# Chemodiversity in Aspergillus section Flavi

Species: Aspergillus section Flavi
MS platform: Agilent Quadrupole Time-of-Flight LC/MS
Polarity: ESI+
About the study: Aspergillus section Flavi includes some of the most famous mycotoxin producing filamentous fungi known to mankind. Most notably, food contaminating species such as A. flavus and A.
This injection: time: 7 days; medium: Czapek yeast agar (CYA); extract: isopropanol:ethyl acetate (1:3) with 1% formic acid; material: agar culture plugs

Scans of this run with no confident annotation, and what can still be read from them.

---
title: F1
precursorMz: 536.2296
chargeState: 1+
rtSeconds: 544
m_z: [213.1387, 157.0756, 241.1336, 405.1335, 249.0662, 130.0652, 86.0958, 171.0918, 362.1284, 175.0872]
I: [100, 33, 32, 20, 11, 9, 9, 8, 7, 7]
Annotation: [M+H]+ of C31H29N5O4; a weak lead is Asperlicin, CC(C)CC1NC2N(C1=O)c1ccccc1C2(O)CC1NC(=O)c2ccccc2-n2c1nc1ccccc1c2=O or something close to it.
Fragment ions: 86.0958 C5H12N+ | 130.0652 C9H8N+ | 157.0756 C10H9N2+ | 171.0918 C11H11N2+ | 175.0872 C10H11N2O+ | 213.1387 C14H17N2+ | 241.1336 C15H17N2O+ | 249.0662 C15H9N2O2+ | 362.1284 C24H16N3O+ | 405.1335 C25H17N4O2+
Possible structures for C31H29N5O4 [M+H]+ (probability): 0.60 Asperlicin, CC(C)CC1NC2N(C1=O)c1ccccc1C2(O)CC1NC(=O)c2ccccc2-n2c1nc1ccccc1c2=O | 0.04 CC(C)CC1NC2(O)C(CC3NC(=O)c4ccccc4-n4c3nc3ccccc3c4=O)c3ccccc3N2C1=O | 0.36 not listed

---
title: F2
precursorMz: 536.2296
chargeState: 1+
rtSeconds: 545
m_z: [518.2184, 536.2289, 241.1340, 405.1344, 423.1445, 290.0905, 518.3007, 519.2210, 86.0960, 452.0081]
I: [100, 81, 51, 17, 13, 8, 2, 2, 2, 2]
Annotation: [M+H]+ of C31H29N5O4; a weak lead is Asperlicin, CC(C)CC1NC2N(C1=O)c1ccccc1C2(O)CC1NC(=O)c2ccccc2-n2c1nc1ccccc1c2=O or something close to it.
Fragment ions: 241.1340 C15H17N2O+ | 405.1344 C25H17N4O2+ | 423.1445 C25H19N4O3+ | 518.2184 C31H28N5O3+ loss of H2O | 536.2289 precursor
Possible structures for C31H29N5O4 [M+H]+ (probability): 0.68 Asperlicin, CC(C)CC1NC2N(C1=O)c1ccccc1C2(O)CC1NC(=O)c2ccccc2-n2c1nc1ccccc1c2=O | 0.32 not listed

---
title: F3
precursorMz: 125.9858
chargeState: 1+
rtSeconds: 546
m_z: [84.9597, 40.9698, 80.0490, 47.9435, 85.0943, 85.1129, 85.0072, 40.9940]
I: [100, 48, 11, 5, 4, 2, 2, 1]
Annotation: Reads as inorganic or metal-containing ion.

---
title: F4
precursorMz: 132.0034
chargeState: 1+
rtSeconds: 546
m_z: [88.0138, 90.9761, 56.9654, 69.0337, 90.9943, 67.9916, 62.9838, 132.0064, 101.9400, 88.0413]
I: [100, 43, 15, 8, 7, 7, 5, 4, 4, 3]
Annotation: Reads as inorganic or metal-containing ion. A better scan would help confirm this.

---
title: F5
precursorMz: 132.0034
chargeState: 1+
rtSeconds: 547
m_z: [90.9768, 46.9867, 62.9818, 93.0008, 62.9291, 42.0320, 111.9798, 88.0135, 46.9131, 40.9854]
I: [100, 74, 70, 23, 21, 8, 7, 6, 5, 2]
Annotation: Reads as inorganic or metal-containing ion.

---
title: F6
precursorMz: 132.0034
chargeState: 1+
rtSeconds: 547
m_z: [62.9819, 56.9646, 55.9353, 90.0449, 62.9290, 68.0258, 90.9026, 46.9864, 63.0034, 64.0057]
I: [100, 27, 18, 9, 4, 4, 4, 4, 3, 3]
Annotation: Reads as inorganic or metal-containing ion.

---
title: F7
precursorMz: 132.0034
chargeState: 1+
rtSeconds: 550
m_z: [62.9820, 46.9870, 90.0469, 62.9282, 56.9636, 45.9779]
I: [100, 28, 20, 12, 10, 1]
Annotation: Reads as inorganic or metal-containing ion.

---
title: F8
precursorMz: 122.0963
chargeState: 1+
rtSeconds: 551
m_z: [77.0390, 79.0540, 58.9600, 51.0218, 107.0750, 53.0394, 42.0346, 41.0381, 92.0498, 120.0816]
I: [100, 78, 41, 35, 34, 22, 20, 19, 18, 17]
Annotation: Ion C8H12N+, likely [M+H]+ of C8H11N; structure open. A better scan would help confirm this.
Fragment ions: 41.0381 C3H5+ loss of C5H7N | 42.0346 C2H4N+ loss of C6H8 | 53.0394 C4H5+ loss of C4H7N | 77.0390 C6H5+ loss of C2H7N | 79.0540 C6H7+ loss of C2H5N | 92.0498 C6H6N+ loss of C2H6
Possible structures for C8H11N [M+H]+ (probability): 0.13 2,4,6-Trimethylpyridine, Cc1cc(C)nc(C)c1 | 0.04 2,3,6-trimethylpyridine, Cc1ccc(C)c(C)n1 | 0.83 not listed

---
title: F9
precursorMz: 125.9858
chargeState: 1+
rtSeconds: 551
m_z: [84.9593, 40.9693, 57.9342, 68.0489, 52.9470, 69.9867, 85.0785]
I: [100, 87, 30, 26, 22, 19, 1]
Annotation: Reads as inorganic or metal-containing ion. A better scan would help confirm this.

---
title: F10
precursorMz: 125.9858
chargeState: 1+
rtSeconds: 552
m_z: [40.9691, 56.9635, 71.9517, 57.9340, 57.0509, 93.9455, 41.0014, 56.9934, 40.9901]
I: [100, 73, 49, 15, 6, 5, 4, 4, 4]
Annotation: Reads as inorganic or metal-containing ion.

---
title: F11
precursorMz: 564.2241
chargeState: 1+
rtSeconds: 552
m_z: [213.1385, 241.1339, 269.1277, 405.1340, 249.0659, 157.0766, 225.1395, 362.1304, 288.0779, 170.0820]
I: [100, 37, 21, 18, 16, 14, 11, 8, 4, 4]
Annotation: Ion C32H30N5O5+, likely [M+H]+ of C32H29N5O5; structure open. A better scan would help confirm this.
Fragment ions: 157.0766 C10H9N2+ | 213.1385 C14H17N2+ | 241.1339 C15H17N2O+ | 249.0659 C15H9N2O2+ | 269.1277 C16H17N2O2+ | 405.1340 C25H17N4O2+

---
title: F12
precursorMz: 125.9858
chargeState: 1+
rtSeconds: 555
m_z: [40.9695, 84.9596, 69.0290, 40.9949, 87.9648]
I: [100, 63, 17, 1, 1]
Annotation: Reads as inorganic or metal-containing ion.

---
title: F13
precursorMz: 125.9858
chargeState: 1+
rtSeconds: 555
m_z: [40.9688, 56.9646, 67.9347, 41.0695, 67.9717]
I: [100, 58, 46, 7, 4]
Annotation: Reads as inorganic or metal-containing ion.

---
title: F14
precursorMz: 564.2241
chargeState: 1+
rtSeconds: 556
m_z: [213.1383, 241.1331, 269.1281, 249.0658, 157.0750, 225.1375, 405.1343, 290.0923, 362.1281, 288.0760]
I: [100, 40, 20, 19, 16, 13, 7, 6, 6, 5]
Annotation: Ion C32H30N5O5+, likely [M+H]+ of C32H29N5O5; structure open. A better scan would help confirm this.
Fragment ions: 157.0750 C10H9N2+ | 213.1383 C14H17N2+ | 225.1375 C15H17N2+ | 241.1331 C15H17N2O+ | 249.0658 C15H9N2O2+ | 269.1281 C16H17N2O2+ | 288.0760 C17H10N3O2+ | 290.0923 C17H12N3O2+ | 362.1281 C24H16N3O+ | 405.1343 C25H17N4O2+

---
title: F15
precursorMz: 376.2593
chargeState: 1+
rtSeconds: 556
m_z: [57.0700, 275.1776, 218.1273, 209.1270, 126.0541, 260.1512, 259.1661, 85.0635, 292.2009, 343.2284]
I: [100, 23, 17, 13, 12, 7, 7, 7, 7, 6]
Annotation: [M+H]+ of C21H33N3O3, probably CC(C)(C)C(=O)Nc1cc(NC(=O)C(C)(C)C)cc(NC(=O)C(C)(C)C)c1.
Fragment ions: 57.0700 C4H9+ | 126.0541 C6H8NO2+ | 209.1270 C11H17N2O2+ | 292.2009 C16H26N3O2+ loss of C5H8O
Possible structures for C21H33N3O3 [M+H]+ (probability): 0.72 CC(C)(C)C(=O)Nc1cc(NC(=O)C(C)(C)C)cc(NC(=O)C(C)(C)C)c1 | 0.28 not listed

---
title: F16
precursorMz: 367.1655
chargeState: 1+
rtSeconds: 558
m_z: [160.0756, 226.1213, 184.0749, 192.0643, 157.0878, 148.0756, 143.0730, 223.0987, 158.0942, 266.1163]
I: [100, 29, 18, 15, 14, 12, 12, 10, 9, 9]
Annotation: Tentative composition C21H23N2O4+.
Fragment ions: 143.0730 C10H9N+• | 148.0756 C9H10NO+ | 157.0878 C11H11N+• | 160.0756 C10H10NO+ | 184.0749 C12H10NO+ | 192.0643 C10H10NO3+ | 226.1213 C15H16NO+ | 266.1163 C17H16NO2+

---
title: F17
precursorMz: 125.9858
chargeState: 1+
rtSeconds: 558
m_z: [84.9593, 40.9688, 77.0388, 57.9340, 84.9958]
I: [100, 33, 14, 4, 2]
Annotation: Reads as inorganic or metal-containing ion. A better scan would help confirm this.

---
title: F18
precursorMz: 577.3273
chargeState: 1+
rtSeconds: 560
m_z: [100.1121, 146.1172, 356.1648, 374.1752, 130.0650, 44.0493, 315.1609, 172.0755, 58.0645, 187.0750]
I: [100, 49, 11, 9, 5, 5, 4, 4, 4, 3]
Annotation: Tentatively 14-(N,N-dimethyl-valyloxy)paspalinine, CC(C)C(C(=O)OC1CC2Cc3c([nH]c4ccccc34)C2(C)C2(C)CCC34OC(C(=O)C=C3C12O)C(C)(C)O4)N(C)C (C34H44N2O6, [M+H]+).
Fragment ions: 44.0493 C2H6N+ | 100.1121 C6H14N+ | 130.0650 C9H8N+ | 146.1172 C7H16NO2+ | 172.0755 C11H10NO+ | 356.1648 C24H22NO2+ | 374.1752 C24H24NO3+
Possible structures for C34H44N2O6 [M+H]+ (probability): 0.54 14-(N,N-dimethyl-valyloxy)paspalinine, CC(C)C(C(=O)OC1CC2Cc3c([nH]c4ccccc34)C2(C)C2(C)CCC34OC(C(=O)C=C3C12O)C(C)(C)O4)N(C)C | 0.46 not listed

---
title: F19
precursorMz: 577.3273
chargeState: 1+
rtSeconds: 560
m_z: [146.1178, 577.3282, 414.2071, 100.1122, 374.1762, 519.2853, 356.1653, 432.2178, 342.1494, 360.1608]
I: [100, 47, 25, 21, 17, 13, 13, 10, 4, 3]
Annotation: Ion C34H45N2O6+, likely [M+H]+ of C34H44N2O6; structure open.
Fragment ions: 100.1122 C6H14N+ | 146.1178 C7H16NO2+ | 342.1494 C23H20NO2+ | 414.2071 C27H28NO3+ | 519.2853 C31H39N2O5+ loss of C3H6O | 577.3282 precursor
Possible structures for C34H44N2O6 [M+H]+ (probability): 0.49 14-(N,N-dimethyl-valyloxy)paspalinine, CC(C)C(C(=O)OC1CC2Cc3c([nH]c4ccccc34)C2(C)C2(C)CCC34OC(C(=O)C=C3C12O)C(C)(C)O4)N(C)C | 0.04 CNC(CC(C)C)C(=O)OC1CC2Cc3c([nH]c4ccccc34)C2(C)C2(C)CCC34OC(C(=O)C=C3C12O)C(C)(C)O4 (in silico) | 0.47 not listed

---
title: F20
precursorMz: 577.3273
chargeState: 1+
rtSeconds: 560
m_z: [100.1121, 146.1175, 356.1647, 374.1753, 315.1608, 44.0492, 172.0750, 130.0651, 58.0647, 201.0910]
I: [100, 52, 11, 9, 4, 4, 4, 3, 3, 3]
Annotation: Tentatively 14-(N,N-dimethyl-valyloxy)paspalinine, CC(C)C(C(=O)OC1CC2Cc3c([nH]c4ccccc34)C2(C)C2(C)CCC34OC(C(=O)C=C3C12O)C(C)(C)O4)N(C)C (C34H44N2O6, [M+H]+).
Fragment ions: 100.1121 C6H14N+ | 146.1175 C7H16NO2+ | 356.1647 C24H22NO2+ | 374.1753 C24H24NO3+
Possible structures for C34H44N2O6 [M+H]+ (probability): 0.54 14-(N,N-dimethyl-valyloxy)paspalinine, CC(C)C(C(=O)OC1CC2Cc3c([nH]c4ccccc34)C2(C)C2(C)CCC34OC(C(=O)C=C3C12O)C(C)(C)O4)N(C)C | 0.46 not listed

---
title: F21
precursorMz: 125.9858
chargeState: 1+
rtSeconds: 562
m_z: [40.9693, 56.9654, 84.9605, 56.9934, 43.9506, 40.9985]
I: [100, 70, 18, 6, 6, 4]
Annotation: Reads as inorganic or metal-containing ion.

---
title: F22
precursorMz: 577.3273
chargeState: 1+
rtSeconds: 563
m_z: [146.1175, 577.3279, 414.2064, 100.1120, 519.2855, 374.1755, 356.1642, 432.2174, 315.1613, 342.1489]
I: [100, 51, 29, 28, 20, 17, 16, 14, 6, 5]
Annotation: Ion C34H45N2O6+, likely [M+H]+ of C34H44N2O6; structure open.
Fragment ions: 100.1120 C6H14N+ | 146.1175 C7H16NO2+ | 342.1489 C23H20NO2+ | 356.1642 C24H22NO2+ | 374.1755 C24H24NO3+ | 414.2064 C27H28NO3+ | 432.2174 C27H30NO4+ | 519.2855 C31H39N2O5+ loss of C3H6O | 577.3279 precursor
Possible structures for C34H44N2O6 [M+H]+ (probability): 0.49 14-(N,N-dimethyl-valyloxy)paspalinine, CC(C)C(C(=O)OC1CC2Cc3c([nH]c4ccccc34)C2(C)C2(C)CCC34OC(C(=O)C=C3C12O)C(C)(C)O4)N(C)C | 0.04 CNC(CC(C)C)C(=O)OC1CC2Cc3c([nH]c4ccccc34)C2(C)C2(C)CCC34OC(C(=O)C=C3C12O)C(C)(C)O4 (in silico) | 0.47 not listed

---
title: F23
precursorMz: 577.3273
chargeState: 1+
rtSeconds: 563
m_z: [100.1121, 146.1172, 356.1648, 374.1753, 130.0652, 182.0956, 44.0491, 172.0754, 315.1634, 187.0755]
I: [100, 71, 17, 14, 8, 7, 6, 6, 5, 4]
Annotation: Tentatively 14-(N,N-dimethyl-valyloxy)paspalinine, CC(C)C(C(=O)OC1CC2Cc3c([nH]c4ccccc34)C2(C)C2(C)CCC34OC(C(=O)C=C3C12O)C(C)(C)O4)N(C)C (C34H44N2O6, [M+H]+).
Fragment ions: 44.0491 C2H6N+ | 100.1121 C6H14N+ | 130.0652 C9H8N+ | 146.1172 C7H16NO2+ | 172.0754 C11H10NO+ | 182.0956 C13H12N+ | 187.0755 C12H11O2+ | 356.1648 C24H22NO2+ | 374.1753 C24H24NO3+
Possible structures for C34H44N2O6 [M+H]+ (probability): 0.54 14-(N,N-dimethyl-valyloxy)paspalinine, CC(C)C(C(=O)OC1CC2Cc3c([nH]c4ccccc34)C2(C)C2(C)CCC34OC(C(=O)C=C3C12O)C(C)(C)O4)N(C)C | 0.46 not listed

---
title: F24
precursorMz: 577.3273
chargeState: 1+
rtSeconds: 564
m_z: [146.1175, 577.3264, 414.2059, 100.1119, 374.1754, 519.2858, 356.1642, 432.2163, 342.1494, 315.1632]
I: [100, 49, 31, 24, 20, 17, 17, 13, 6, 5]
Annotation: Ion C34H45N2O6+, likely [M+H]+ of C34H44N2O6; structure open.
Fragment ions: 100.1119 C6H14N+ | 146.1175 C7H16NO2+ | 342.1494 C23H20NO2+ | 356.1642 C24H22NO2+ | 374.1754 C24H24NO3+ | 414.2059 C27H28NO3+ | 432.2163 C27H30NO4+ | 519.2858 C31H39N2O5+ loss of C3H6O | 577.3264 precursor
Possible structures for C34H44N2O6 [M+H]+ (probability): 0.49 14-(N,N-dimethyl-valyloxy)paspalinine, CC(C)C(C(=O)OC1CC2Cc3c([nH]c4ccccc34)C2(C)C2(C)CCC34OC(C(=O)C=C3C12O)C(C)(C)O4)N(C)C | 0.04 CNC(CC(C)C)C(=O)OC1CC2Cc3c([nH]c4ccccc34)C2(C)C2(C)CCC34OC(C(=O)C=C3C12O)C(C)(C)O4 (in silico) | 0.47 not listed

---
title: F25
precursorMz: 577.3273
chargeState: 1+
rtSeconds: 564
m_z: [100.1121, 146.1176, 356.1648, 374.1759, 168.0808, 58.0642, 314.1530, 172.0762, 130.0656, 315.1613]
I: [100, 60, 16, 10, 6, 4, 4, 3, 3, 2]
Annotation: Tentatively 14-(N,N-dimethyl-valyloxy)paspalinine, CC(C)C(C(=O)OC1CC2Cc3c([nH]c4ccccc34)C2(C)C2(C)CCC34OC(C(=O)C=C3C12O)C(C)(C)O4)N(C)C (C34H44N2O6, [M+H]+).
Fragment ions: 58.0642 C3H8N+ | 100.1121 C6H14N+ | 146.1176 C7H16NO2+ | 168.0808 C12H10N+ | 356.1648 C24H22NO2+
Possible structures for C34H44N2O6 [M+H]+ (probability): 0.54 14-(N,N-dimethyl-valyloxy)paspalinine, CC(C)C(C(=O)OC1CC2Cc3c([nH]c4ccccc34)C2(C)C2(C)CCC34OC(C(=O)C=C3C12O)C(C)(C)O4)N(C)C | 0.46 not listed

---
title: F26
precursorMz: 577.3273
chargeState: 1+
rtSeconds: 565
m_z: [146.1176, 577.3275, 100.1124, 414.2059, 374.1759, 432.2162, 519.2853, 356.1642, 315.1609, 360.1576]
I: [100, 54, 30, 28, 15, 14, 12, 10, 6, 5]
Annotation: Ion C34H45N2O6+, likely [M+H]+ of C34H44N2O6; structure open. Class: Naphthopyrans.
Fragment ions: 100.1124 C6H14N+ | 146.1176 C7H16NO2+ | 356.1642 C24H22NO2+ | 360.1576 C23H22NO3+ | 414.2059 C27H28NO3+ | 432.2162 C27H30NO4+ | 519.2853 C31H39N2O5+ loss of C3H6O | 577.3275 precursor
Possible structures for C34H44N2O6 [M+H]+ (probability): 0.49 14-(N,N-dimethyl-valyloxy)paspalinine, CC(C)C(C(=O)OC1CC2Cc3c([nH]c4ccccc34)C2(C)C2(C)CCC34OC(C(=O)C=C3C12O)C(C)(C)O4)N(C)C | 0.04 CNC(CC(C)C)C(=O)OC1CC2Cc3c([nH]c4ccccc34)C2(C)C2(C)CCC34OC(C(=O)C=C3C12O)C(C)(C)O4 (in silico) | 0.47 not listed

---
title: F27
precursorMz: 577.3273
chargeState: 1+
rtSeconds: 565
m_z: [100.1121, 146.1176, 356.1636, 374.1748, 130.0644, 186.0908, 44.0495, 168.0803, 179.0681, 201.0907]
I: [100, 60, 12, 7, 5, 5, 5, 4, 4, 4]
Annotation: Tentatively 14-(N,N-dimethyl-valyloxy)paspalinine, CC(C)C(C(=O)OC1CC2Cc3c([nH]c4ccccc34)C2(C)C2(C)CCC34OC(C(=O)C=C3C12O)C(C)(C)O4)N(C)C (C34H44N2O6, [M+H]+).
Fragment ions: 44.0495 C2H6N+ | 100.1121 C6H14N+ | 130.0644 C9H8N+ | 146.1176 C7H16NO2+ | 168.0803 C12H10N+ | 186.0908 C12H12NO+ | 356.1636 C24H22NO2+ | 374.1748 C24H24NO3+
Possible structures for C34H44N2O6 [M+H]+ (probability): 0.53 14-(N,N-dimethyl-valyloxy)paspalinine, CC(C)C(C(=O)OC1CC2Cc3c([nH]c4ccccc34)C2(C)C2(C)CCC34OC(C(=O)C=C3C12O)C(C)(C)O4)N(C)C | 0.47 not listed

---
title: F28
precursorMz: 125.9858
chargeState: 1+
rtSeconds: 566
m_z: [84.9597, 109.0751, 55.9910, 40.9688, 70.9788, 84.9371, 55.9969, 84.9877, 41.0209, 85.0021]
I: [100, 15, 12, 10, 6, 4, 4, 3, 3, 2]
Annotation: Reads as inorganic or metal-containing ion.

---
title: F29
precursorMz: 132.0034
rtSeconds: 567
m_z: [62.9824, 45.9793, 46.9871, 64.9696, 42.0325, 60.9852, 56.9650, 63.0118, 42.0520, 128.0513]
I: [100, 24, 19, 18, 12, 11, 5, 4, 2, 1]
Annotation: Reads as inorganic or metal-containing ion.

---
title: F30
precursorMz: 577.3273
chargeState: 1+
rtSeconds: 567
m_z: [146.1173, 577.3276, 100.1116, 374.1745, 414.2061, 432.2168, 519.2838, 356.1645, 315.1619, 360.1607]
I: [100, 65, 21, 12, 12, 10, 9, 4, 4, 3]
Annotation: Ion C34H45N2O6+, likely [M+H]+ of C34H44N2O6; structure open.
Fragment ions: 100.1116 C6H14N+ | 146.1173 C7H16NO2+ | 356.1645 C24H22NO2+ | 374.1745 C24H24NO3+ | 414.2061 C27H28NO3+ | 432.2168 C27H30NO4+ | 519.2838 C31H39N2O5+ loss of C3H6O | 577.3276 precursor
Possible structures for C34H44N2O6 [M+H]+ (probability): 0.49 14-(N,N-dimethyl-valyloxy)paspalinine, CC(C)C(C(=O)OC1CC2Cc3c([nH]c4ccccc34)C2(C)C2(C)CCC34OC(C(=O)C=C3C12O)C(C)(C)O4)N(C)C | 0.04 CNC(CC(C)C)C(=O)OC1CC2Cc3c([nH]c4ccccc34)C2(C)C2(C)CCC34OC(C(=O)C=C3C12O)C(C)(C)O4 (in silico) | 0.47 not listed
